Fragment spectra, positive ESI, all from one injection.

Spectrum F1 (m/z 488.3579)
> 33 %: 359.207 [C18H31O7+], 471.332 [C26H47O7+], 488.358 [precursor]. 8–33 %: 277.216. ≤ 8 %: 89.061, 121.065 [C8H9O+], 133.086, 165.091 [C10H13O2+], 177.113, 209.117 [C12H17O3+], 233.190 [C16H25O+].
Assignment: [M+NH4]+ of C26H46O7; a weak lead is CC(C)(C)CC(C)(C)c1ccc(OCCOCCOCCOCCOCCOCCO)cc1 or something close to it. Class: Benzene and substituted derivatives. Observed at 63 s.
Candidates for C26H46O7 [M+NH4]+, with the chance of each: CC(C)(C)CC(C)(C)c1ccc(OCCOCCOCCOCCOCCOCCO)cc1 46% | something else 54%

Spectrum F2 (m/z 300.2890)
> 33 %: 300.290 [precursor]. 8–33 %: 100.077 [C5H10NO+], 282.280 [C18H36NO+], 283.175. ≤ 8 %: 69.072, 70.070, 95.088, 97.103, 100.113 [C6H14N+], 102.129 [C6H16N+], 121.103, 133.086, 141.130, 171.128, 254.285 [C17H36N+], 265.213, 265.220, 265.250, 282.221, 283.226, 283.264 [C18H35O2+].
Assignment: Ion C18H38NO2+, likely [M+H]+ of C18H37NO2; structure open. Observed at 91 s.

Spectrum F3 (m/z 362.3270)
> 33 %: 327.290 [C20H39O3+], 345.301 [C20H41O4+]. 8–33 %: 253.253 [C17H33O+], 362.327 [precursor]. ≤ 8 %: 271.263 [C17H35O2+].
Assignment: Likely the lipid MG 17:0 (C20H40O4, [M+NH4]+). Observed at 193 s.

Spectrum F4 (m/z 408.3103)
> 33 %: 149.024 [C8H5O3+], 391.284 [C24H39O4+]. 8–33 %: 167.034 [C8H7O4+]. ≤ 8 %: 279.159 [C16H23O4+].
Assignment: Ion C24H42NO4+, likely [M+NH4]+ of C24H38O4; structure open. Observed at 183 s.
Candidates for C24H38O4 [M+NH4]+, with the chance of each: Bis(2-ethylhexyl) terephthalate, CCCCC(CC)COC(=O)c1ccc(C(=O)OCC(CC)CCCC)cc1 30% | bis(2-ethylhexyl) benzene-1,3-dicarboxylate, CCCCC(CC)COC(=O)c1cccc(C(=O)OCC(CC)CCCC)c1 9% | dioctyl benzene-1,4-dicarboxylate, CCCCCCCCOC(=O)c1ccc(C(=O)OCCCCCCCC)cc1 6% | bis(6-methylheptyl) benzene-1,3-dicarboxylate, CC(C)CCCCCOC(=O)c1cccc(C(=O)OCCCCCC(C)C)c1 4% | dioctyl benzene-1,3-dicarboxylate, CCCCCCCCOC(=O)c1cccc(C(=O)OCCCCCCCC)c1 4% | something else 47%

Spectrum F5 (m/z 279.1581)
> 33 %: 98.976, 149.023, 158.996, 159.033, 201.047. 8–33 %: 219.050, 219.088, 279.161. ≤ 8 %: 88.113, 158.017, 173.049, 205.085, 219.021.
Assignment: Probably not a sample metabolite as such: calcium adduct ion, CaC10H27N2O4+. Observed at 86 s.

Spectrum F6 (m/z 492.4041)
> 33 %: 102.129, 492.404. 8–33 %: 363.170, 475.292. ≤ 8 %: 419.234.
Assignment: Candidate ion formulas, none certain: C30H54NO4+ 0.25. Small ions: 102.129 C6H16N+. Observed at 172 s.

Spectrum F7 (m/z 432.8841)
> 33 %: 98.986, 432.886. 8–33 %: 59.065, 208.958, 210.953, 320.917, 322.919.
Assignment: Reads as inorganic or metal-containing ion. Observed at 54 s.

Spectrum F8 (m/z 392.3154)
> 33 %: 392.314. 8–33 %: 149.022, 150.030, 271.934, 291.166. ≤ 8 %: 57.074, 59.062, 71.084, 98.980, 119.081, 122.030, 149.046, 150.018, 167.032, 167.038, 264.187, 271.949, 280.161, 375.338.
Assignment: Tentative composition C22H43NNaO3+. Another ion of the same compound would help confirm this. Observed at 70 s.

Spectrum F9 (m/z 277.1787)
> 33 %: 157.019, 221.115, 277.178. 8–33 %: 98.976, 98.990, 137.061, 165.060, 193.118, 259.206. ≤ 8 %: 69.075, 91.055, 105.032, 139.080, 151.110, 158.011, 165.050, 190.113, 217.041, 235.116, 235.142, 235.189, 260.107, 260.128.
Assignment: The ion is C17H25O3+. This scan alone may not settle the call. Observed at 44 s.

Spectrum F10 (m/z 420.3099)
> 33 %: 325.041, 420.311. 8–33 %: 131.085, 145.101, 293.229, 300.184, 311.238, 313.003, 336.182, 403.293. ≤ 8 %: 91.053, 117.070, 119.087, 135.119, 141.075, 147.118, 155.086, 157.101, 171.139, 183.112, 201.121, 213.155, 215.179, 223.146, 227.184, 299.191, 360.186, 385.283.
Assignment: Tentative composition C25H42NO4+. Observed at 131 s.

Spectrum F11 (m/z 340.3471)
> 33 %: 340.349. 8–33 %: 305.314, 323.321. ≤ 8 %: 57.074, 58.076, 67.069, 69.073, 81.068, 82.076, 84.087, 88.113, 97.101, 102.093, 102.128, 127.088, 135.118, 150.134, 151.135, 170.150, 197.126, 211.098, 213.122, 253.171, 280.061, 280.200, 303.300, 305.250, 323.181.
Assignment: Losses from the precursor: NH3 to 323.321. Small ions: 127.088 C6H11N2O+, 102.128 C6H16N+, 97.101 C7H13+, 88.113 C5H14N+. Observed at 273 s.

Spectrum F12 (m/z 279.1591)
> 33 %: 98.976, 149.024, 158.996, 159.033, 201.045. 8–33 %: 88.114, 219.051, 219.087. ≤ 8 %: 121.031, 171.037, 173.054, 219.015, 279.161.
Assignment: Tentative composition C16H23O4+. Possibly formed in the source. Much of the strong signal is not assigned to this ion. Observed at 156 s.

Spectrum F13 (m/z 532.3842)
> 33 %: 515.358 [C28H51O8+], 532.383 [precursor]. 8–33 %: 277.217 [C18H29O2+ (piece *CCOCCOc1ccc(C(C)(C)CC(C)(C)C)cc1)], 403.232 [C20H35O8+ (piece *c1ccc(OCCOCCOCCOCCOCCOCCOCCO)cc1)]. ≤ 8 %: 89.061, 121.065 [C8H9O+], 133.086, 165.091 [C10H13O2+], 177.112, 209.117 [C12H17O3+], 233.190 [C16H25O+ (piece *CCOc1ccc(C(C)(C)CC(C)(C)C)cc1)], 321.243.
Assignment: Likely CC(C)(C)CC(C)(C)c1ccc(OCCOCCOCCOCCOCCOCCOCCO)cc1 (C28H50O8, [M+NH4]+). Observed at 71 s.
Candidates for C28H50O8 [M+NH4]+, with the chance of each: CC(C)(C)CC(C)(C)c1ccc(OCCOCCOCCOCCOCCOCCOCCO)cc1 73% | CCCCCC(C)(C)c1ccc(OCCOCCOCCOCCOCCOCCOCCO)cc1 3% | something else 24%

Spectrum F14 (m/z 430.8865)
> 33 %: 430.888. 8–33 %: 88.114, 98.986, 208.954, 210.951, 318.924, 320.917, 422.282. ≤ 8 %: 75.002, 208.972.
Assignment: Reads as inorganic or metal-containing ion. Observed at 54 s.

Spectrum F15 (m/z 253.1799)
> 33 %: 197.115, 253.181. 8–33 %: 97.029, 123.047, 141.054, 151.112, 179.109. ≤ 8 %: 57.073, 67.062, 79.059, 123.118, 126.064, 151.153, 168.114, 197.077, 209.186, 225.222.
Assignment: Tentative composition C15H25O3+. Another ion of the same compound would help confirm this. Observed at 49 s.

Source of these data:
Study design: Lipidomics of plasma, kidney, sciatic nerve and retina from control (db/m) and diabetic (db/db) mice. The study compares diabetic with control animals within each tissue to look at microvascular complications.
This injection: run type: pooled QC
Study: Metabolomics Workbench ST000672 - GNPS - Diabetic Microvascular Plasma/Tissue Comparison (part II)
